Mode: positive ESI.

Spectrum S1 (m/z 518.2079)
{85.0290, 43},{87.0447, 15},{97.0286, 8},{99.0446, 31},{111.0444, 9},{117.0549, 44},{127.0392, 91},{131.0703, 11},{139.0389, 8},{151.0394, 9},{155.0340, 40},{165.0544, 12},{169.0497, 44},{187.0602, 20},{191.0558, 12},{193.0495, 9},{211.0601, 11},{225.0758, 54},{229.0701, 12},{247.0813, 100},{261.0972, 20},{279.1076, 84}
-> Tentative composition C19H36NO15+. Eluted at 2.9 min.
Fragment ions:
  m/z 279.1076 C11H19O8+
  m/z 261.0972 C11H17O7+
  m/z 247.0813 C10H15O7+
  m/z 225.0758 C11H13O5+
  m/z 211.0601 C10H11O5+
  m/z 193.0495 C10H9O4+
  m/z 191.0558 C7H11O6+
  m/z 187.0602 C8H11O5+
  m/z 169.0497 C8H9O4+
  m/z 165.0544 C9H9O3+
  m/z 155.0340 C7H7O4+
  m/z 151.0394 C8H7O3+
  m/z 139.0389 C7H7O3+
  m/z 131.0703 C6H11O3+
  m/z 127.0392 C6H7O3+
  m/z 117.0549 C5H9O3+
  m/z 111.0444 C6H7O2+
  m/z 99.0446 C5H7O2+
  m/z 97.0286 C5H5O2+
  m/z 87.0447 C4H7O2+
  m/z 85.0290 C4H5O2+

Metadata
Source given for the study: environmental samples
MS platform: Q Exactive
Preparation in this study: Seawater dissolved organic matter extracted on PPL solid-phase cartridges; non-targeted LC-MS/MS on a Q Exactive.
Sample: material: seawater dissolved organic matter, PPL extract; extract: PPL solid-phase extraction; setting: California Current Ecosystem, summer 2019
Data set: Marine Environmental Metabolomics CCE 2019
